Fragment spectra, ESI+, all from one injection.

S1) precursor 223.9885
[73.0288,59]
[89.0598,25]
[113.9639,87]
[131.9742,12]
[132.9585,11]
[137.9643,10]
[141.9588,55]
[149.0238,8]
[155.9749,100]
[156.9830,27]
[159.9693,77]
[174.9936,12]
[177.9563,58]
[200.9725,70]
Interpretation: Likely inorganic or metal-containing ion. Eluted at 8.4 min.

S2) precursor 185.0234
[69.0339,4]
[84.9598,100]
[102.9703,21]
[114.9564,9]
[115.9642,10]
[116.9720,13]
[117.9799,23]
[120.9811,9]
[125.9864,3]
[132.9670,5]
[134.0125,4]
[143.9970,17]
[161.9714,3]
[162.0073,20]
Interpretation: Likely inorganic or metal-containing ion. Eluted at 8.4 min.

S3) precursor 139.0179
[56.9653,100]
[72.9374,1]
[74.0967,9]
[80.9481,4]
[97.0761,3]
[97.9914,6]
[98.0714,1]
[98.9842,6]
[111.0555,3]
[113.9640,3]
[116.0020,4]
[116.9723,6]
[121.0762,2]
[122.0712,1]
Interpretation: Likely inorganic or metal-containing ion. Eluted at 8.4 min.

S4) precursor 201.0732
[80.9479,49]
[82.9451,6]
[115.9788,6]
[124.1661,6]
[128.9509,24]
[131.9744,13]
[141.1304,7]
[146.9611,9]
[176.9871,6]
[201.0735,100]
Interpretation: Likely inorganic or metal-containing ion. A better scan would help confirm this. Eluted at 8.4 min.

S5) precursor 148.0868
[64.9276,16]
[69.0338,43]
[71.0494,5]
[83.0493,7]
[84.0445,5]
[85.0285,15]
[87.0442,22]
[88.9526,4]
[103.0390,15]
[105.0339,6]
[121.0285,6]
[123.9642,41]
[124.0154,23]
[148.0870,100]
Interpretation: Tentative composition C8H10N3+. The call may need more than this one scan. Much of the strong signal is not assigned to this ion. Eluted at 8.4 min.

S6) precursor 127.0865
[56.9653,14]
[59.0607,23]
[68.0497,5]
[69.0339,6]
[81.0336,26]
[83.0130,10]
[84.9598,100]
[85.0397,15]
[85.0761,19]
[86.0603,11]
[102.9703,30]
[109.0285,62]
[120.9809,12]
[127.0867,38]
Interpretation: C6H11N2O+; most likely C6H10N2O as [M+H]+. No structure assigned. Eluted at 8.4 min.

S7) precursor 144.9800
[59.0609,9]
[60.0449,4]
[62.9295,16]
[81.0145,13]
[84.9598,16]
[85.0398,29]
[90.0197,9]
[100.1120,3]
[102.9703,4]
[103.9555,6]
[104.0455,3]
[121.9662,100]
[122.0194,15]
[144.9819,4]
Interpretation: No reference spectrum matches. Formula: undetermined. Neutral losses: C2H4O2 to 84.9598. Eluted at 8.4 min.

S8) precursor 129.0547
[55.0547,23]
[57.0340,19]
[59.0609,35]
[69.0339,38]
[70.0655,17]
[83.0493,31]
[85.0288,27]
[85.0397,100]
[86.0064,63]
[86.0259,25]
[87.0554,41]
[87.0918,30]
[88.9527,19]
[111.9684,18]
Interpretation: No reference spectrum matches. Formula: undetermined. Neutral losses: CH2O2 to 83.0493, C2H4O2 to 69.0339, C2H2O3 to 55.0547. Small ions: 87.0554 C3H7N2O+, 85.0397 C3H5N2O+, 85.0288 C4H5O2+, 69.0339 C4H5O+, 59.0609 C2H7N2+, 57.0340 C3H5O+, 55.0547 C4H7+. Eluted at 8.5 min.

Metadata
Acquired on: Q Exactive
This injection: run type: blank; method: C18 reversed-phase UHPLC, Q Exactive, positive mode
Project: EMP 500 Metabolomics
Repository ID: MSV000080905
